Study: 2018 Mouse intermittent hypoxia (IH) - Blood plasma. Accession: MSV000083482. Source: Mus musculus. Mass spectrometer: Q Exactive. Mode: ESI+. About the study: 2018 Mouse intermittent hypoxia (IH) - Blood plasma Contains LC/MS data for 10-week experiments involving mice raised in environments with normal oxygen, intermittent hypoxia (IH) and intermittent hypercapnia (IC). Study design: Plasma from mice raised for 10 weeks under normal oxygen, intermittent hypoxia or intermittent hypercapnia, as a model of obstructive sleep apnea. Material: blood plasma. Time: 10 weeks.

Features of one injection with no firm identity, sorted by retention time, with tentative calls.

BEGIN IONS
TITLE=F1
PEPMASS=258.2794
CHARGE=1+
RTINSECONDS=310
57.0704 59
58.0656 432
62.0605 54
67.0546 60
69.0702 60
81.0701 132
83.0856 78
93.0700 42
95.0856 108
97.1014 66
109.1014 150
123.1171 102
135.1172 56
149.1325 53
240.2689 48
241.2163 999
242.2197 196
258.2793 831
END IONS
Ion formula probably C16H36NO+.

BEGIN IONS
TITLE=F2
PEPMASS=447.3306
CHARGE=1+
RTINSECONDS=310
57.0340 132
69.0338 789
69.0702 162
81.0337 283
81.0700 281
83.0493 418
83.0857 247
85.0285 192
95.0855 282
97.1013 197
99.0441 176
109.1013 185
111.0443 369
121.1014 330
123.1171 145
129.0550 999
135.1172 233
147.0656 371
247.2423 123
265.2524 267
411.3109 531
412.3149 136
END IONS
C24H47O7+; most likely C24H46O7 as [M+H]+. No structure assigned. (p = 0.99).
Fragment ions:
- 57.0340 C3H5O+
- 69.0338 C4H5O+
- 69.0702 C5H9+
- 81.0337 C5H5O+
- 81.0700 C6H9+
- 83.0493 C5H7O+
- 83.0857 C6H11+
- 85.0285 C4H5O2+
- 95.0855 C7H11+
- 97.1013 C7H13+
- 99.0441 C5H7O2+
- 109.1013 C8H13+
- 111.0443 C6H7O2+
- 121.1014 C9H13+
- 123.1171 C9H15+
- 129.0550 C6H9O3+
- 135.1172 C10H15+
- 147.0656 C6H11O4+
- 265.2524 C18H33O+ (C6H14O6 lost)
- 411.3109 C24H43O5+ (2 H2O lost)

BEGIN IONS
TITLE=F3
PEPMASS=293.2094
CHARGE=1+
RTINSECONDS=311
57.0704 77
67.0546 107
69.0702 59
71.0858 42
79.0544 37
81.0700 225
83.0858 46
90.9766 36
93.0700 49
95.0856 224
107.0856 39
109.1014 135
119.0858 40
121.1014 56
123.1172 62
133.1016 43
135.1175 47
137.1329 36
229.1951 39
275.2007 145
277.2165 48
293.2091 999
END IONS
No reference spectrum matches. No confident formula. Small ions: 137.1329 C10H17+, 123.1172 C9H15+, 121.1014 C9H13+, 109.1014 C8H13+, 107.0856 C8H11+, 95.0856 C7H11+, 93.0700 C7H9+, 83.0858 C6H11+, 81.0700 C6H9+, 79.0544 C6H7+, 71.0858 C5H11+, 69.0702 C5H9+, 67.0546 C5H7+, 57.0704 C4H9+.

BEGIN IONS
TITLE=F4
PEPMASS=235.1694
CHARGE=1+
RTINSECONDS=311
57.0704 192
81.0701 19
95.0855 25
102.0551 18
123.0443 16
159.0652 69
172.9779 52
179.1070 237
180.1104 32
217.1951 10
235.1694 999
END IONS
Tentatively 3,5-Ditert-butyl-4-hydroxybenzaldehyde, CC(C)(C)c1cc(C=O)cc(C(C)(C)C)c1O or a related isomer (C15H22O2, [M+H]+). (p = 0.55).
Fragment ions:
- 57.0704 C4H9+ (C11H14O2 lost)
- 81.0701 C6H9+ (C9H14O2 lost)
- 95.0855 C7H11+ (C8H12O2 lost)
- 123.0443 C7H7O2+ (C8H16 lost)
- 179.1070 C11H15O2+ (C4H8 lost)
- 235.1694 C15H23O2+ precursor
Structure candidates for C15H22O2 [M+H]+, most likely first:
- 3,5-Ditert-butyl-4-hydroxybenzaldehyde, CC(C)(C)c1cc(C=O)cc(C(C)(C)C)c1O: 42%
- 3,5-Di-tert-butylsalicylaldehyde, CC(C)(C)c1cc(C=O)c(O)c(C(C)(C)C)c1: 6%
- not listed: 52%

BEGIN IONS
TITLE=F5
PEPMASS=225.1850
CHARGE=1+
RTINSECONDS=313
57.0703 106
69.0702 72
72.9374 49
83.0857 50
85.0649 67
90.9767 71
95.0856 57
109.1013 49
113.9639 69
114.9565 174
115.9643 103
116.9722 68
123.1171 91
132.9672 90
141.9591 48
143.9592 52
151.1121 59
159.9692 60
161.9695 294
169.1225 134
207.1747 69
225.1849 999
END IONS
Ion formula probably C14H25O2+.

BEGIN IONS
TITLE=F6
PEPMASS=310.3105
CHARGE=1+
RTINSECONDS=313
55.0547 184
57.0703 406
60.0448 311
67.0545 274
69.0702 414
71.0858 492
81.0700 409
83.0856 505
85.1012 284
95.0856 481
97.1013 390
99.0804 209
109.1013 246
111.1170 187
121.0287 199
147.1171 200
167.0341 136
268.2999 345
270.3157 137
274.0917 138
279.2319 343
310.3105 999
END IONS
Ion formula probably C20H40NO+. (p = 0.87).
Fragment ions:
- 55.0547 C4H7+
- 57.0703 C4H9+
- 60.0448 C2H6NO+
- 67.0545 C5H7+
- 69.0702 C5H9+
- 71.0858 C5H11+
- 81.0700 C6H9+
- 83.0856 C6H11+
- 85.1012 C6H13+
- 95.0856 C7H11+
- 97.1013 C7H13+
- 99.0804 C6H11O+
- 109.1013 C8H13+
- 111.1170 C8H15+ (C12H25NO lost)
- 147.1171 C11H15+ (C9H25NO lost)
- 268.2999 C18H38N+ (C2H2O lost)
- 310.3105 C20H40NO+ precursor

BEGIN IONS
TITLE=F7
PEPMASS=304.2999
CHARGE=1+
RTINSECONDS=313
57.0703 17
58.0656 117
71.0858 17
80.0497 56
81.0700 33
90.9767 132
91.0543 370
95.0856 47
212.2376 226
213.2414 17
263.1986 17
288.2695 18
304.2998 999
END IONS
Likely Benzododecinium, CCCCCCCCCCCC[N+](C)(C)Cc1ccccc1 or a close isomer (C21H38N, [M]+). Class: Benzene and substituted derivatives. (p = 0.88).
Fragment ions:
- 57.0703 C4H9+
- 58.0656 C3H8N+
- 71.0858 C5H11+
- 80.0497 C5H6N+
- 81.0700 C6H9+
- 91.0543 C7H7+
- 95.0856 C7H11+
- 212.2376 C14H30N+ (C7H8 lost)
- 288.2695 C20H34N+ (CH4 lost)
- 304.2998 C21H38N+ precursor
Structure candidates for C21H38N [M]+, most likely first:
- Benzododecinium, CCCCCCCCCCCC[N+](C)(C)Cc1ccccc1: 88%
- not listed: 12%

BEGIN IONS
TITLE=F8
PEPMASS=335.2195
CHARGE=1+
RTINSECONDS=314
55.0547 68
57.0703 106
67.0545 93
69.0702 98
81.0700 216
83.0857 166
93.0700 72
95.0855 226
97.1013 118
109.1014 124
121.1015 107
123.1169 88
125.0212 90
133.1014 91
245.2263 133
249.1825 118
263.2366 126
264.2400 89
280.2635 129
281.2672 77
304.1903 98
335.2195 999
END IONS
C18H32NaO4+; most likely C18H32O4 as [M+Na]+. No structure assigned. This ion alone may not settle the call. (p = 0.89).
Fragment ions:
- 55.0547 C4H7+
- 57.0703 C4H9+
- 67.0545 C5H7+
- 69.0702 C5H9+
- 81.0700 C6H9+
- 83.0857 C6H11+
- 93.0700 C7H9+
- 95.0855 C7H11+
- 97.1013 C7H13+
- 109.1014 C8H13+
- 121.1015 C9H13+
- 123.1169 C9H15+
- 125.0212 C4H6NaO3+
- 133.1014 C10H13+
- 249.1825 C14H26NaO2+ (C4H6O2 lost)
- 335.2195 C18H32NaO4+ precursor

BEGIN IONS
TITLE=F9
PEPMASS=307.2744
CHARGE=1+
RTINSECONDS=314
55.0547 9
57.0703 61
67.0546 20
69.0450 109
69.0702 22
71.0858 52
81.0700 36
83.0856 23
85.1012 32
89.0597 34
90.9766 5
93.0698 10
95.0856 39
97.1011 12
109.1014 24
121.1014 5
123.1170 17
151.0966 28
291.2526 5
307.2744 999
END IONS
Ion formula probably C19H35N2O+. (p = 0.88).
Fragment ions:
- 55.0547 C4H7+
- 57.0703 C4H9+
- 67.0546 C5H7+
- 69.0450 C3H5N2+
- 69.0702 C5H9+
- 71.0858 C5H11+
- 81.0700 C6H9+
- 83.0856 C6H11+
- 85.1012 C6H13+
- 93.0698 C7H9+
- 95.0856 C7H11+
- 97.1011 C7H13+
- 109.1014 C8H13+ (C11H22N2O lost)
- 121.1014 C9H13+ (C10H22N2O lost)
- 123.1170 C9H15+ (C10H20N2O lost)
- 307.2744 C19H35N2O+ precursor

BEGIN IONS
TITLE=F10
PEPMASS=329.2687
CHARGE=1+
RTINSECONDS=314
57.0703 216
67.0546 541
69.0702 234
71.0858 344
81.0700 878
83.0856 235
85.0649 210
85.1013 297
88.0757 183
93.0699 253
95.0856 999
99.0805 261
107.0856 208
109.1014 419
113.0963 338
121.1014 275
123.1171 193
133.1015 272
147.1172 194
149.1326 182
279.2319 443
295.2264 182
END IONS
A weak lead: FA 18:1;O2 methyl ester, C19H36O4, [M+H]+. (p = 0.57).
Fragment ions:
- 57.0703 C4H9+
- 67.0546 C5H7+
- 69.0702 C5H9+
- 71.0858 C5H11+
- 81.0700 C6H9+
- 83.0856 C6H11+
- 85.0649 C5H9O+
- 85.1013 C6H13+
- 93.0699 C7H9+
- 95.0856 C7H11+
- 99.0805 C6H11O+
- 107.0856 C8H11+
- 109.1014 C8H13+
- 113.0963 C7H13O+
- 121.1014 C9H13+
- 123.1171 C9H15+
- 133.1015 C10H13+ (C9H24O4 lost)
- 147.1172 C11H15+ (C8H22O4 lost)
- 149.1326 C11H17+ (C8H20O4 lost)
- 279.2319 C18H31O2+ (CH6O2 lost)
- 295.2264 C18H31O3+ (CH6O lost)

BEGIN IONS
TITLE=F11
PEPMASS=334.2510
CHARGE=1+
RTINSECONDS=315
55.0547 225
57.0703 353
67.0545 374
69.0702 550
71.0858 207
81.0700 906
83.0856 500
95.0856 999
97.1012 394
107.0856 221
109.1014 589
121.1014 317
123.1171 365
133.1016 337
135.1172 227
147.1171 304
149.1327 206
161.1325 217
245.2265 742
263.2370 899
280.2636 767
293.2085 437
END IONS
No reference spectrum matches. No confident formula. Small ions: 161.1325 C12H17+, 149.1327 C11H17+, 147.1171 C11H15+, 135.1172 C10H15+, 133.1016 C10H13+, 123.1171 C9H15+, 121.1014 C9H13+, 109.1014 C8H13+, 107.0856 C8H11+, 97.1012 C7H13+, 95.0856 C7H11+, 83.0856 C6H11+, 81.0700 C6H9+, 71.0858 C5H11+, 69.0702 C5H9+, 67.0545 C5H7+, 57.0703 C4H9+, 55.0547 C4H7+.

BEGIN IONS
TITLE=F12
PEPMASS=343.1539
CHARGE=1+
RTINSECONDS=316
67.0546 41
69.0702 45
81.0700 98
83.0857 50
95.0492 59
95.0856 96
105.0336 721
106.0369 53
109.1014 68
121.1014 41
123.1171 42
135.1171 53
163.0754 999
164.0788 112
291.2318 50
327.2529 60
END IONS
[M+H]+ of C20H22O5; best candidate, uncertain: Di(propylene glycol) dibenzoate, CC(COCC(C)OC(=O)c1ccccc1)OC(=O)c1ccccc1. (p = 0.57).
Fragment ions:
- 67.0546 C5H7+
- 69.0702 C5H9+
- 81.0700 C6H9+
- 83.0857 C6H11+
- 95.0492 C6H7O+
- 95.0856 C7H11+
- 105.0336 C7H5O+
- 109.1014 C8H13+
- 121.1014 C9H13+
- 123.1171 C9H15+
- 135.1171 C10H15+
- 163.0754 C10H11O2+ (C10H12O3 lost)
Structure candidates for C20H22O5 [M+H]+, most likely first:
- Di(propylene glycol) dibenzoate, CC(COCC(C)OC(=O)c1ccccc1)OC(=O)c1ccccc1: 57%
- 2-(2-benzoyloxypropoxy)propyl benzoate, CC(COC(=O)c1ccccc1)OCC(C)OC(=O)c1ccccc1: 11%
- 3-(3-benzoyloxypropoxy)propyl benzoate, O=C(OCCCOCCCOC(=O)c1ccccc1)c1ccccc1: 10%
- 2-(1-benzoyloxypropan-2-yloxy)propyl benzoate, CC(COC(=O)c1ccccc1)OC(C)COC(=O)c1ccccc1: 9%
- not listed: 13%

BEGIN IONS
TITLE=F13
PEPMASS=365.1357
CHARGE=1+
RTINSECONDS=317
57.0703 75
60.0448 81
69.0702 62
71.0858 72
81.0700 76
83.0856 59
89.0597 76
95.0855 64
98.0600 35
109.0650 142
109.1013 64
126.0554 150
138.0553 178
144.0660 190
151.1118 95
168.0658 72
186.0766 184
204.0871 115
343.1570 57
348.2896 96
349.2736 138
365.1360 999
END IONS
C20H22NaO5+; most likely C20H22O5 as [M+Na]+. No structure assigned.

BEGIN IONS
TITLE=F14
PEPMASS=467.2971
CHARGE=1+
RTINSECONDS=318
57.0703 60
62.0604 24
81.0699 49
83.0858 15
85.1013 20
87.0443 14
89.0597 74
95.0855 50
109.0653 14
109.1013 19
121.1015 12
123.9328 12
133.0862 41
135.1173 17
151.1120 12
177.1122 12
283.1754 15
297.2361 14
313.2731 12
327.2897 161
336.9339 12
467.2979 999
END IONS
C24H44NaO7+; most likely C24H44O7 as [M+Na]+. No structure assigned. This ion alone may not settle the call. (p = 0.80).
Fragment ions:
- 57.0703 C4H9+
- 81.0699 C6H9+
- 83.0858 C6H11+
- 85.1013 C6H13+
- 87.0443 C4H7O2+
- 95.0855 C7H11+
- 109.0653 C7H9O+
- 109.1013 C8H13+
- 121.1015 C9H13+
- 135.1173 C10H15+
- 151.1120 C10H15O+
- 283.1754 C12H27O7+ (C12H17Na lost)
- 313.2731 C19H37O3+ (C5H7NaO4 lost)
- 327.2897 C20H39O3+ (C4H5NaO4 lost)
- 467.2979 C24H44NaO7+ precursor

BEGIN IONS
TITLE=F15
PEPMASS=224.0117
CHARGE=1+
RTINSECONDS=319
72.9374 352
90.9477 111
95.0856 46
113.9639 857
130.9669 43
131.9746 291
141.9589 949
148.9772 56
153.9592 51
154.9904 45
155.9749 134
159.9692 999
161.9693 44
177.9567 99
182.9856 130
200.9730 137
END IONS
Reads as inorganic or metal-containing ion. (p = 0.80)

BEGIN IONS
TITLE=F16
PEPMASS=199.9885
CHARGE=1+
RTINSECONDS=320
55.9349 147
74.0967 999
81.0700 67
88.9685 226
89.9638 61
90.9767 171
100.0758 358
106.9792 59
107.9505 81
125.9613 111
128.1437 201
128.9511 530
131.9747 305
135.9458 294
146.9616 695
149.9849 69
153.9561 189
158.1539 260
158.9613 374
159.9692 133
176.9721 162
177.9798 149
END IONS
Reads as inorganic or metal-containing ion. (p = 0.80)

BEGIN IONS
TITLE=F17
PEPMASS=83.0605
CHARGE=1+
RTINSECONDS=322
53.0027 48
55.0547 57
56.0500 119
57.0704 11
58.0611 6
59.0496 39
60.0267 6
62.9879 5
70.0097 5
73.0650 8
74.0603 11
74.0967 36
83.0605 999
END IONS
C4H7N2+; most likely C4H6N2 as [M+H]+. No structure assigned.

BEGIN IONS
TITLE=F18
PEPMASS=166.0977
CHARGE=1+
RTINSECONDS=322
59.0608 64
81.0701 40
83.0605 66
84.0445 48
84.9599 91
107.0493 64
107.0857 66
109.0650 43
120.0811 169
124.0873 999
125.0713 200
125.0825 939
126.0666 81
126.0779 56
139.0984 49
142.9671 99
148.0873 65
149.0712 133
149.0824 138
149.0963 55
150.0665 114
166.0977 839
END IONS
C8H12N3O+; most likely C8H11N3O as [M+H]+. No structure assigned. (p = 0.84).
Fragment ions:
- 59.0608 C2H7N2+ (C6H5NO lost)
- 81.0701 C6H9+ (C2H3N3O lost)
- 83.0605 C4H7N2+ (C4H5NO lost)
- 84.0445 C4H6NO+ (C4H6N2 lost)
- 107.0493 C7H7O+ (CH5N3 lost)
- 109.0650 C7H9O+ (CH3N3 lost)
- 124.0873 C6H10N3+ (C2H2O lost)
- 125.0713 C6H9N2O+ (C2H3N lost)
- 126.0666 C5H8N3O+ (C3H4 lost)
- 148.0873 C8H10N3+ (H2O lost)
- 149.0712 C8H9N2O+ (NH3 lost)
- 150.0665 C7H8N3O+ (CH4 lost)
- 166.0977 C8H12N3O+ precursor
Structure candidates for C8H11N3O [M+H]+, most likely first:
- N-(2,5-dimethylpyrimidin-4-yl)acetamide, CC(=O)Nc1nc(C)ncc1C (in silico): 9%
- CC(=O)Nc1cnc(C)nc1C (in silico): 4%
- CC(=O)Nc1nc(C)cnc1C (in silico): 4%
- not listed: 83%

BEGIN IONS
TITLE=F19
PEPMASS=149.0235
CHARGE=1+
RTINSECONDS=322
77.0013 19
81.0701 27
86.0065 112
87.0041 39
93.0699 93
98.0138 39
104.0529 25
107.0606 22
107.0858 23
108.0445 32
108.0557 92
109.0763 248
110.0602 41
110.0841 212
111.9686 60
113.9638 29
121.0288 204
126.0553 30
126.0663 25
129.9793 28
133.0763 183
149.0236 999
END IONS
Ion formula probably C8H5O3+.

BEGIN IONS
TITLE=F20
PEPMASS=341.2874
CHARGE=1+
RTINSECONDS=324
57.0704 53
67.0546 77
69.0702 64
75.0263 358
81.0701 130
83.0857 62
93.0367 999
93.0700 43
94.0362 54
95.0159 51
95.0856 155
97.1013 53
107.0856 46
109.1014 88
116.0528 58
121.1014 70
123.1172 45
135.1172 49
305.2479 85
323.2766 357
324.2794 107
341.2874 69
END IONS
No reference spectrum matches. Tentative formulas, best first: C21H41OS+ (80% of fragment height). If C21H41OS+: assigned ions: 323.2766 C21H39S+, 135.1172 C10H15+, 123.1172 C9H15+, 121.1014 C9H13+, 109.1014 C8H13+, 107.0856 C8H11+, 97.1013 C7H13+, 95.0856 C7H11+, 93.0700 C7H9+, 93.0367 C3H9OS+, 83.0857 C6H11+, 81.0701 C6H9+, 75.0263 C3H7S+, 69.0702 C5H9+, 67.0546 C5H7+, 57.0704 C4H9+. Precursor loses H2O to 323.2766.

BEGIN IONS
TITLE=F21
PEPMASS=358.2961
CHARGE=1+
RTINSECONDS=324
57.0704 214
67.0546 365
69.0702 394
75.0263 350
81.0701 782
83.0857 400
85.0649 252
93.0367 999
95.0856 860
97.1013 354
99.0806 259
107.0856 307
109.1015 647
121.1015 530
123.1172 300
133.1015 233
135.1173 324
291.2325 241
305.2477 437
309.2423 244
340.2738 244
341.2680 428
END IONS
C20H40NO4+; most likely C20H36O4 as [M+NH4]+. No structure assigned. (p = 0.84).
Fragment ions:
- 57.0704 C4H9+
- 67.0546 C5H7+
- 69.0702 C5H9+
- 81.0701 C6H9+
- 83.0857 C6H11+
- 85.0649 C5H9O+
- 95.0856 C7H11+
- 97.1013 C7H13+
- 99.0806 C6H11O+
- 107.0856 C8H11+
- 109.1015 C8H13+
- 121.1015 C9H13+
- 123.1172 C9H15+
- 133.1015 C10H13+
- 135.1173 C10H15+
- 291.2325 C19H31O2+ (CH9NO2 lost)
- 305.2477 C20H33O2+ (2 H2O + NH3 lost)
- 309.2423 C19H33O3+ (CH7NO lost)
- 341.2680 C20H37O4+ (NH3 lost)

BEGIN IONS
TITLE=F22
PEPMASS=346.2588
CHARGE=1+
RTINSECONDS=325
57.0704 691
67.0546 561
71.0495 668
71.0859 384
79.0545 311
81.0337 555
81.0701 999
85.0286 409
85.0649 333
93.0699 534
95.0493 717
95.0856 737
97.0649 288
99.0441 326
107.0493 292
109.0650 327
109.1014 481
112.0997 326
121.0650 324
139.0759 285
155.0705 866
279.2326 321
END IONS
C18H36NO5+; most likely C18H32O5 as [M+NH4]+. No structure assigned. This scan alone may not settle the call. (p = 0.82).
Fragment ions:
- 57.0704 C4H9+
- 67.0546 C5H7+
- 71.0495 C4H7O+
- 71.0859 C5H11+
- 79.0545 C6H7+
- 81.0337 C5H5O+
- 81.0701 C6H9+
- 85.0286 C4H5O2+
- 85.0649 C5H9O+
- 93.0699 C7H9+
- 95.0493 C6H7O+
- 95.0856 C7H11+
- 97.0649 C6H9O+
- 99.0441 C5H7O2+
- 107.0493 C7H7O+
- 109.0650 C7H9O+
- 109.1014 C8H13+
- 121.0650 C8H9O+
- 139.0759 C8H11O2+
- 155.0705 C8H11O3+ (C10H25NO2 lost)
